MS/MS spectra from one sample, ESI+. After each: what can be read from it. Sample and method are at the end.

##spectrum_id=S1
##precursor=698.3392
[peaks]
105.0594 -- 75
119.0773 -- 63
121.0621 -- 171
321.2057 -- 68 "C19H29O4+"
338.2330 -- 82 "C19H32NO4+"
348.1880 -- 62
365.2088 -- 999 "C24H29O3+"
366.2124 -- 201
367.2255 -- 94 "C24H31O3+"
368.2734 -- 182 "C21H38NO4+"
382.2212 -- 102 "C20H32NO6+"
383.2222 -- 944
384.2212 -- 230 "C16H34NO9+"
385.2337 -- 118 "C24H33O4+"
394.1913 -- 112
399.2498 -- 72 "C25H35O4+"
401.2386 -- 152 "C17H37O10+"
412.2593 -- 69
441.2036 -- 68
442.2428 -- 92 "C22H36NO8+"
443.2313 -- 93
698.3461 -- 146
$$$$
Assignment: Ion formula probably C34H52NO14+. Observed at 12.8 min.

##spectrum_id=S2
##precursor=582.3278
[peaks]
91.0500 -- 83
93.0669 -- 50
95.0792 -- 65
105.0693 -- 167 "C8H9+"
107.0815 -- 61
117.0675 -- 209 "C9H9+"
119.0836 -- 66 "C9H11+"
128.0654 -- 55
129.0693 -- 127 "C10H9+"
131.0855 -- 151 "C10H11+"
143.0839 -- 66 "C11H11+"
271.1375 -- 59 "C10H23O8+"
289.1424 -- 82 "C17H21O4+"
303.2054 -- 65
307.1647 -- 56 "C21H23O2+"
331.2071 -- 101 "C17H31O6+"
349.2117 -- 734
350.2163 -- 214
367.2248 -- 999
368.2273 -- 221
385.2334 -- 304 "C24H33O4+ loss of C6H15NO6"
386.2386 -- 102
$$$$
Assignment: Ion formula probably C30H48NO10+. Observed at 13.0 min.

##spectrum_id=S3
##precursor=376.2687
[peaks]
102.0551 -- 110 "C4H8NO2+"
105.0700 -- 66 "C8H9+"
106.0491 -- 598 "C3H8NO3+"
118.0839 -- 74 "C5H12NO2+"
120.0697 -- 188
121.0767 -- 86
138.0619 -- 66
259.0904 -- 70
272.1913 -- 65
276.2370 -- 67
294.2345 -- 79
298.1926 -- 93
322.2304 -- 288
323.2264 -- 88
324.2421 -- 105
338.2632 -- 135
340.2472 -- 999 "C19H34NO4+ loss of 2 H2O"
341.2458 -- 265
342.2484 -- 165
356.2918 -- 88
359.2619 -- 77
374.1529 -- 88
$$$$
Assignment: Ion formula probably C19H38NO6+. Observed at 13.2 min.

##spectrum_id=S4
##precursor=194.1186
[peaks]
93.0563 -- 78
94.0605 -- 218
96.0393 -- 41
97.0786 -- 97
103.0499 -- 88
105.0476 -- 103
106.0813 -- 84
108.0086 -- 27
108.0798 -- 999 "C7H10N+ loss of C4H6O2"
109.0841 -- 255
110.0609 -- 247 "C6H8NO+ loss of C5H8O"
115.0458 -- 62
117.0531 -- 60
120.9707 -- 33
123.0718 -- 29
125.0709 -- 47
133.0747 -- 86
153.1084 -- 74
192.0733 -- 53
$$$$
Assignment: C11H16NO2+; most likely C11H15NO2 as [M+H]+. No structure assigned. Observed at 12.9 min.

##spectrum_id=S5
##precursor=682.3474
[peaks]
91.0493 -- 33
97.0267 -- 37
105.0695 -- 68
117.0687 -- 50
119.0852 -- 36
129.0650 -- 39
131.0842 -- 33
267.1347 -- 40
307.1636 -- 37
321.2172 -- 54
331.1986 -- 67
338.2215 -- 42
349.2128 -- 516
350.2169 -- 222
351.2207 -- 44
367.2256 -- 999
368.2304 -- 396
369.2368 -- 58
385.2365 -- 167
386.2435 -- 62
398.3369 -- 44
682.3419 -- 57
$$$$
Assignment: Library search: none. Formula candidates: C34H52NO13+ (97% of fragment height). Observed at 13.3 min.

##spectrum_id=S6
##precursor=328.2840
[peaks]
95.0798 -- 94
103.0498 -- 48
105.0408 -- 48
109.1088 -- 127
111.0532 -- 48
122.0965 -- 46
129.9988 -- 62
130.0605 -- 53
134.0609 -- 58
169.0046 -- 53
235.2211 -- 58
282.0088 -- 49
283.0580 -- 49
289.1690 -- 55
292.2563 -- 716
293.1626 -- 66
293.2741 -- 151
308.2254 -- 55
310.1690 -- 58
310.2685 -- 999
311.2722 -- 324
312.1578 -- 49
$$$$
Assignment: Ion formula probably C19H38NO3+. Another ion of the same compound would help confirm this. Much of the strong signal is not assigned to this ion. Observed at 13.1 min.

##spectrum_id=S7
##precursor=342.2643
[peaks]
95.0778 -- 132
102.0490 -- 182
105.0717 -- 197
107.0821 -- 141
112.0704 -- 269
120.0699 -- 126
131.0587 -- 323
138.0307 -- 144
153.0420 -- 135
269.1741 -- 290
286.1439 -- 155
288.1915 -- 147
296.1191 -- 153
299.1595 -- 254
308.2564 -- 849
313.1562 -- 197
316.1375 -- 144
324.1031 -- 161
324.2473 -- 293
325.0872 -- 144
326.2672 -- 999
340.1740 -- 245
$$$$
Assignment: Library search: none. Formula candidates: C19H36NO4+ (38% of fragment height). Observed at 13.0 min.

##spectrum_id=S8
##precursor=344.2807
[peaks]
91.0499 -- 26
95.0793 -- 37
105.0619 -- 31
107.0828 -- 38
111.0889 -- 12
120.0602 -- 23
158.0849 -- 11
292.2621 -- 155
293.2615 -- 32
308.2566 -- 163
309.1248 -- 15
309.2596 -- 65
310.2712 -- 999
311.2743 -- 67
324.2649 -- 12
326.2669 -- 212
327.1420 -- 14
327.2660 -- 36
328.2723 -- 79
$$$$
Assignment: Ion formula probably C19H38NO4+. Observed at 12.9 min.

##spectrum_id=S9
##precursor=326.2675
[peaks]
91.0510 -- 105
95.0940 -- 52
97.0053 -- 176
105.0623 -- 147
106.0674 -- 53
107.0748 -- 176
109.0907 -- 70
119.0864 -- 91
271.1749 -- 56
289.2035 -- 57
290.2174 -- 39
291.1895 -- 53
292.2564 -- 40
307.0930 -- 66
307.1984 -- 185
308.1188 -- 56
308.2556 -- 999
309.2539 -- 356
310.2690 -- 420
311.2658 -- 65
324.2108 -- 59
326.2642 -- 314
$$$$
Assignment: Ion formula probably C19H36NO3+. This scan alone may not settle the call. Observed at 13.2 min.

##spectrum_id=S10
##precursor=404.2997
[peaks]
91.0499 -- 131
95.0814 -- 87
102.0528 -- 409 "C4H8NO2+"
105.0670 -- 57
107.0792 -- 78
109.0958 -- 58
111.0749 -- 54
117.0662 -- 62
120.0636 -- 613 "C4H10NO3+"
121.0736 -- 52
123.0804 -- 56 "C8H11O+"
286.1833 -- 75
322.2622 -- 120
324.2434 -- 63
335.2330 -- 87
350.2654 -- 445 "C21H36NO3+ loss of 3 H2O"
352.2452 -- 52 "C20H34NO4+ loss of CH8O2"
368.2760 -- 999 "C21H38NO4+ loss of 2 H2O"
369.2804 -- 200
370.2792 -- 60
386.2788 -- 103
402.1997 -- 51
$$$$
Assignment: Ion formula probably C21H42NO6+. Observed at 13.2 min.
Ranked candidates for C21H41NO6 [M+H]+: 34% CCCCCCC(=O)CCCCCCCCCC(O)C(O)C(N)(CO)C(=O)O; 8% Mycestericin B, CCCCCCC(O)CCCCCCC=CCC(O)C(O)C(N)(CO)C(=O)O; 58% other

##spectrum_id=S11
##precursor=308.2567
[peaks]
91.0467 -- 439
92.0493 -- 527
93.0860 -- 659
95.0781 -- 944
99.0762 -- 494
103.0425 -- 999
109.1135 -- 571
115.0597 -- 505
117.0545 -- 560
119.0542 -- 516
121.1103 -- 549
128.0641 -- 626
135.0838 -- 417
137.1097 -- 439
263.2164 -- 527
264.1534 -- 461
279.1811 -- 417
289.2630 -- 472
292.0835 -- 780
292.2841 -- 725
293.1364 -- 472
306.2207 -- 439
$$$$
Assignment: Ion formula probably C19H34NO2+. This scan alone may not settle the call. Much of the strong signal is not assigned to this ion. Observed at 13.2 min.

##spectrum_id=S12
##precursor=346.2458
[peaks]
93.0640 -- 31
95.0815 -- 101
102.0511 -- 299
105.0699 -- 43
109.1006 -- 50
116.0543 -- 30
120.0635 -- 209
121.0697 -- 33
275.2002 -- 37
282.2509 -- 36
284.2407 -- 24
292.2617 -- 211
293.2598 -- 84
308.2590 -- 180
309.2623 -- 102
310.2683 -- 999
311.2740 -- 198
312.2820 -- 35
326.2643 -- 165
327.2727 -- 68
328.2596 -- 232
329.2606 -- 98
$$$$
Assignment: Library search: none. Formula: undetermined. Precursor loses HCl to 310.2683. Fragments with one fitting formula: 120.0635 C4H10NO3+. Observed at 13.3 min.

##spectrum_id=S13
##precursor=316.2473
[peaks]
91.0523 -- 71 "C7H7+"
105.0695 -- 153 "C8H9+"
106.0412 -- 53
107.0856 -- 110 "C8H11+"
109.0598 -- 114
119.0968 -- 55
120.0595 -- 138
133.0998 -- 64 "C10H13+ loss of C7H21NO4"
159.1231 -- 53
265.1768 -- 393
272.1843 -- 191 "C14H26NO4+ loss of C3H8"
276.0508 -- 53
280.2249 -- 682 "C17H30NO2+ loss of 2 H2O"
281.2222 -- 252
282.2402 -- 92
283.1842 -- 155
298.2363 -- 999 "C17H32NO3+ loss of H2O"
299.2350 -- 118
300.2307 -- 63
314.0766 -- 84
314.1910 -- 81
316.2506 -- 146
$$$$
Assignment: Ion formula probably C17H34NO4+. Observed at 13.1 min.

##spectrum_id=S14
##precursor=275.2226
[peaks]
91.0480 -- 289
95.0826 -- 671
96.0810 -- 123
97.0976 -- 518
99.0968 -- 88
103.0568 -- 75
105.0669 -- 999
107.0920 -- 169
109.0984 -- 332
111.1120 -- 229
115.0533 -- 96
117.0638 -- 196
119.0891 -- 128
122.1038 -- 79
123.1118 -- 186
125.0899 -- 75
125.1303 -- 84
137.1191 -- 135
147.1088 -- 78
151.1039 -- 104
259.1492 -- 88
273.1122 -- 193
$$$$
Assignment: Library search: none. Formula: undetermined. Fragments with one fitting formula: 125.1303 C9H17+, 96.0810 C6H10N+. Observed at 13.3 min.

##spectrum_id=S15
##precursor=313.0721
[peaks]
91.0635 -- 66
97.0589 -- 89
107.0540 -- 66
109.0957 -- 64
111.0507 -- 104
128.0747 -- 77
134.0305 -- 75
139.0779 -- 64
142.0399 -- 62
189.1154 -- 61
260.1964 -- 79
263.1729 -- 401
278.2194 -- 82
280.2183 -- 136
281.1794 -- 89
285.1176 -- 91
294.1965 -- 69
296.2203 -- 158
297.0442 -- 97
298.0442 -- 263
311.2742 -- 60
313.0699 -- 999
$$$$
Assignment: Ion formula probably C17H13O6+. This scan alone may not settle the call. Observed at 13.1 min.

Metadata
Sample origin: Bacillus velezensis
MS platform: micrOTOF-Q II
This injection: extract: ethyl acetate; medium: A1 liquid medium; insecticidal activity class: C; material: bacterial culture extract; method: C18 reverse phase, ESI positive, micrOTOF-Q II
Data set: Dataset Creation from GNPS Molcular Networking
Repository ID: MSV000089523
